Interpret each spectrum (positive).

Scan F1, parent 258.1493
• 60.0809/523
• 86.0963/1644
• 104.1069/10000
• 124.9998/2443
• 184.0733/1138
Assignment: By mass alone: 104.1069 C5H14NO+, 86.0963 C5H12N+, 60.0809 C3H10N+. Commonly read as 104.1069 (choline), though other structures fit. Tentative formulas, best first: C16H20NO2+ (score 0.37, explains 61%). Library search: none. The spectrum may be mixed. Retention 8.6 min. Collision energy 40.

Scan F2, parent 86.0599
• 56.0495/208 "C3H6N+ (CH2O lost)"
• 58.0652/471 "C3H8N+ (CO lost)"
• 68.0494/1841 "C4H6N+ (H2O lost)"
• 69.0334/424 "C4H5O+ (NH3 lost)"
• 71.0729/2046
• 86.0599/10000 "C4H8NO+ precursor"
Assignment: C4H8NO+; most likely C4H7NO as [M+H]+. No structure assigned. (p = 0.78). Retention 8.6 min. Collision energy 40.
Chance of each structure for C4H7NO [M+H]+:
2-Pyrrolidinone, OC1=NCCC1 (12%)
2-amino-3-methylcyclopropan-1-one, CC1C(=O)C1N (4%)
none of these (84%)

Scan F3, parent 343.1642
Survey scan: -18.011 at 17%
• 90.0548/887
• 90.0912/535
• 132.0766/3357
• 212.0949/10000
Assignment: By mass alone: 90.0912 C4H12NO+, 90.0548 C3H8NO2+. No confident formula. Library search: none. Retention 8.8 min. Collision energy 40.

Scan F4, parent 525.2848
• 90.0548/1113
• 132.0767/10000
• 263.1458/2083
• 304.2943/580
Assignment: By mass alone: 90.0548 C3H8NO2+. No confident formula. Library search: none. Retention 8.8 min. Collision energy 40.

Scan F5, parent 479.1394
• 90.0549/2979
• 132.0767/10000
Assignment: By mass alone: 90.0549 C3H8NO2+. No confident formula. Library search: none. Retention 8.7 min. Collision energy 40.

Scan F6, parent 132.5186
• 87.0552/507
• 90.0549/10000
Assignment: No confident formula. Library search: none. The spectrum may be mixed. Retention 8.7 min. Collision energy 40.

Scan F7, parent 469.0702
• 60.0810/539 "C3H10N+"
• 81.0445/455 "C4H5N2+"
• 86.0962/1033 "C5H12N+"
• 104.1069/10000 "C5H14NO+"
• 122.0711/3071 "C6H8N3+"
• 124.9998/1833 "C2H6O4P+"
• 152.0528/7705 "C8H10NS+"
• 184.0733/1086 "C5H15NO4P+"
• 250.0295/1010
• 258.1098/8242
• 300.0152/637
• 329.9956/1793 "C8H14NO7P2S+ (C6H9N3O lost)"
• 348.0066/1007 "C8H16NO8P2S+ (C6H7N3 lost)"
Assignment: C14H23N4O8P2S+; most likely C14H22N4O8P2S as [M+H]+. No structure assigned. (p = 0.77). Retention 8.6 min. Collision energy 40.
Chance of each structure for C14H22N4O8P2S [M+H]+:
2-Hydroxyethyl-ThPP, Cc1ncc(C[n+]2c(C(C)O)sc(CCOP(=O)([O-])OP(=O)(O)O)c2C)c(N)n1 (44%)
2-hydroxyethyl dihydrothiachrome diphosphate, CC1=C(CCOP(=O)(O)OP(=O)(O)O)SC2(C(C)O)Nc3nc(C)ncc3CN12 (14%)
none of these (42%)

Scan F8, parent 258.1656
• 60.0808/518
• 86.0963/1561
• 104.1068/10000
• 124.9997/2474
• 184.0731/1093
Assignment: By mass alone: 104.1068 C5H14NO+, 86.0963 C5H12N+, 60.0808 C3H10N+. Commonly read as 104.1068 (choline), though other structures fit. No confident formula. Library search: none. The spectrum may be mixed. Retention 8.6 min. Collision energy 40.

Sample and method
Instrument: Thermo Q Exactive HF-X Orbitrap
Run type: pooled QC
Method: data-dependent MS/MS, positive mode
Sample: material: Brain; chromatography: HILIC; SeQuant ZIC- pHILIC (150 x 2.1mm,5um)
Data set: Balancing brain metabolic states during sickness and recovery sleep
